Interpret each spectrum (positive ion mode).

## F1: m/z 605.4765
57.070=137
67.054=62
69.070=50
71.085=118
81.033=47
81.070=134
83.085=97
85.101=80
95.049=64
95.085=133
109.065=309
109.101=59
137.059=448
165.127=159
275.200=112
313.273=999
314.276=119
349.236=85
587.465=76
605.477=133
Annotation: Tentative composition C37H65O6+. RT = 9.8 min.
Peak assignments: 57.070: C4H9+ | 67.054: C5H7+ | 69.070: C5H9+ | 71.085: C5H11+ | 81.033: C5H5O+ | 81.070: C6H9+ | 83.085: C6H11+ | 85.101: C6H13+ | 95.049: C6H7O+ | 95.085: C7H11+ | 109.065: C7H9O+ | 109.101: C8H13+ | 137.059: C8H9O2+ | 165.127: C11H17O+ | 275.200: C18H27O2+ | 313.273: C19H37O3+ | 349.236: C21H33O4+ | 587.465: C37H63O5+ loss of H2O | 605.477: C37H65O6+ precursor

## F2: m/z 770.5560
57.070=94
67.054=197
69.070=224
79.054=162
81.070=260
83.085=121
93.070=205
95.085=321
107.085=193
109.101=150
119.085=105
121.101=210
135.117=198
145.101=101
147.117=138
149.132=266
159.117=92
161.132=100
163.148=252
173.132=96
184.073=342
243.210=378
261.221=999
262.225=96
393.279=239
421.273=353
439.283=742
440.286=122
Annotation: Small ions: 173.132 C13H17+, 163.148 C12H19+, 161.132 C12H17+, 159.117 C12H15+, 149.132 C11H17+, 147.117 C11H15+, 145.101 C11H13+, 135.117 C10H15+, 119.085 C9H11+, 109.101 C8H13+, 107.085 C8H11+, 95.085 C7H11+, 93.070 C7H9+, 83.085 C6H11+, 81.070 C6H9+, 79.054 C6H7+, 69.070 C5H9+, 67.054 C5H7+, 57.070 C4H9+. RT = 9.9 min

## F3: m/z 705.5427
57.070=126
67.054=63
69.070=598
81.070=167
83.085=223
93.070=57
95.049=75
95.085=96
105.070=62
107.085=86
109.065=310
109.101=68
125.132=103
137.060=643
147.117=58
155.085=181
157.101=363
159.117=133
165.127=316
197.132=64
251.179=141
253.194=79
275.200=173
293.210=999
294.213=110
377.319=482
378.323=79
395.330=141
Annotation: Small ions: 165.127 C11H17O+, 159.117 C12H15+, 157.101 C12H13+, 155.085 C12H11+, 147.117 C11H15+, 137.060 C8H9O2+, 125.132 C9H17+, 109.101 C8H13+, 109.065 C7H9O+, 107.085 C8H11+, 105.070 C8H9+, 95.085 C7H11+, 95.049 C6H7O+, 93.070 C7H9+, 83.085 C6H11+, 81.070 C6H9+, 69.070 C5H9+, 67.054 C5H7+, 57.070 C4H9+. Candidate ion formulas, none certain: C46H73O5+ (score 0.27, explains 97%). RT = 10.1 min

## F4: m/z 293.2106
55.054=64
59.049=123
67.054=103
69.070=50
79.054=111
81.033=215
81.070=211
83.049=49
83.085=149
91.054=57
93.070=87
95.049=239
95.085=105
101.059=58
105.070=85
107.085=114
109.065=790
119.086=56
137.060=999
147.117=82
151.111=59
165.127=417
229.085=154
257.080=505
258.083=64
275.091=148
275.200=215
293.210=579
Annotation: Tentatively the lipid FA 18:4;O (C18H28O3, [M+H]+). (p = 0.51). RT = 10.2 min.
Peak assignments: 55.054: C4H7+ | 59.049: C3H7O+ | 67.054: C5H7+ | 69.070: C5H9+ | 79.054: C6H7+ | 81.033: C5H5O+ | 81.070: C6H9+ | 83.049: C5H7O+ | 83.085: C6H11+ | 91.054: C7H7+ | 93.070: C7H9+ | 95.049: C6H7O+ | 95.085: C7H11+ | 101.059: C5H9O2+ | 105.070: C8H9+ | 107.085: C8H11+ | 109.065: C7H9O+ | 119.086: C9H11+ | 137.060: C8H9O2+ | 147.117: C11H15+ | 151.111: C10H15O+ | 165.127: C11H17O+ | 275.200: C18H27O2+ loss of H2O | 293.210: C18H29O3+ precursor

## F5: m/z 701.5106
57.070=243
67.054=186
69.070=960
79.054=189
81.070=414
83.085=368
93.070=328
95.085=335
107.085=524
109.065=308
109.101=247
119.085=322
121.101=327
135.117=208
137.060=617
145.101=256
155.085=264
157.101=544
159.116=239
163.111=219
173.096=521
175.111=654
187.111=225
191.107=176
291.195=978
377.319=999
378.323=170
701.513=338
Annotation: Tentative composition C39H74O8P+. This ion alone may not settle the call. (p = 0.56). RT = 10.4 min.
Peak assignments: 57.070: C4H9+ | 67.054: C5H7+ | 69.070: C5H9+ | 79.054: C6H7+ | 81.070: C6H9+ | 83.085: C6H11+ | 93.070: C7H9+ | 95.085: C7H11+ | 107.085: C8H11+ | 109.065: C7H9O+ | 109.101: C8H13+ | 119.085: C9H11+ | 135.117: C10H15+ | 137.060: C8H9O2+ | 145.101: C11H13+ | 155.085: C12H11+ | 157.101: C12H13+ | 159.116: C12H15+ | 163.111: C11H15O+ | 173.096: C12H13O+ | 175.111: C12H15O+ | 187.111: C13H15O+ | 191.107: C12H15O2+ | 291.195: C18H27O3+ | 377.319: C28H41+ | 701.513: C39H74O8P+ precursor

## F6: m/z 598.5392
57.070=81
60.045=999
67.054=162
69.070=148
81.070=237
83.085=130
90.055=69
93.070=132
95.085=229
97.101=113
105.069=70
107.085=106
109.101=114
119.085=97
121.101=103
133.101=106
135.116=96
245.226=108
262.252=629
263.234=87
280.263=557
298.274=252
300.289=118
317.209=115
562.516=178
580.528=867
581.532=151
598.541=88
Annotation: Ion C36H72NO5+, likely [M+H]+ of C36H71NO5; structure open. (p = 0.99). RT = 10.4 min.
Peak assignments: 57.070: C4H9+ | 60.045: C2H6NO+ | 67.054: C5H7+ | 69.070: C5H9+ | 81.070: C6H9+ | 83.085: C6H11+ | 90.055: C3H8NO2+ | 93.070: C7H9+ | 95.085: C7H11+ | 97.101: C7H13+ | 105.069: C8H9+ | 107.085: C8H11+ | 109.101: C8H13+ | 119.085: C9H11+ | 133.101: C10H13+ | 135.116: C10H15+ | 245.226: C18H29+ | 262.252: C18H32N+ | 280.263: C18H34NO+ | 298.274: C18H36NO2+ | 300.289: C18H38NO2+ | 580.528: C36H70NO4+ loss of H2O | 598.541: C36H72NO5+ precursor

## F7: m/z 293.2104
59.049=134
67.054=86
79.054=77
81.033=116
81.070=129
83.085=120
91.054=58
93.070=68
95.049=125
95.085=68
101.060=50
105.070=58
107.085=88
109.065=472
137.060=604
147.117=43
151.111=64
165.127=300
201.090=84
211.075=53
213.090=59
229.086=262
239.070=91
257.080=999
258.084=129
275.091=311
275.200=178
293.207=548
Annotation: Mass differences fit H2O to 275.200. Small ions: 165.127 C11H17O+, 151.111 C10H15O+, 137.060 C8H9O2+, 109.065 C7H9O+, 107.085 C8H11+, 105.070 C8H9+, 101.060 C5H9O2+, 95.085 C7H11+, 95.049 C6H7O+, 93.070 C7H9+, 91.054 C7H7+, 83.085 C6H11+, 81.070 C6H9+, 81.033 C5H5O+, 79.054 C6H7+, 67.054 C5H7+, 59.049 C3H7O+. RT = 10.8 min

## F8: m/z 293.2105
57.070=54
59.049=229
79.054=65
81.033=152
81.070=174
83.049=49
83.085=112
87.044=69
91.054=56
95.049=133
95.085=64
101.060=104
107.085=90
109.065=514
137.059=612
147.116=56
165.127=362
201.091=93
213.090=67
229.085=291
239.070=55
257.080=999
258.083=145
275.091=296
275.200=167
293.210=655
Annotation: Tentative composition C18H29O3+. (p = 0.85). RT = 11.8 min.
Peak assignments: 57.070: C4H9+ | 59.049: C3H7O+ | 79.054: C6H7+ | 81.033: C5H5O+ | 81.070: C6H9+ | 83.049: C5H7O+ | 83.085: C6H11+ | 87.044: C4H7O2+ | 91.054: C7H7+ | 95.049: C6H7O+ | 95.085: C7H11+ | 101.060: C5H9O2+ | 107.085: C8H11+ | 109.065: C7H9O+ | 137.059: C8H9O2+ | 147.116: C11H15+ | 165.127: C11H17O+ | 275.200: C18H27O2+ loss of H2O | 293.210: C18H29O3+ precursor

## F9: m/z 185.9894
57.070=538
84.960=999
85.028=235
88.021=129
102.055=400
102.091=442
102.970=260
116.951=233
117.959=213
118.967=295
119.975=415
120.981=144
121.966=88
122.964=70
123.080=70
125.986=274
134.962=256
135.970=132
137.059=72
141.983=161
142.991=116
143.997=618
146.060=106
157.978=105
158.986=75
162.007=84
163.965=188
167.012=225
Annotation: No annotation. RT = 12.2 min

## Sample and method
Species: Alternaria
Acquired on: Q Exactive
Time: 3 weeks
Extract: ethyl acetate
Method: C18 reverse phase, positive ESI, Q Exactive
Material: fungal culture extract
Title: Chemical and Genetic Fungal Diversity
Accession: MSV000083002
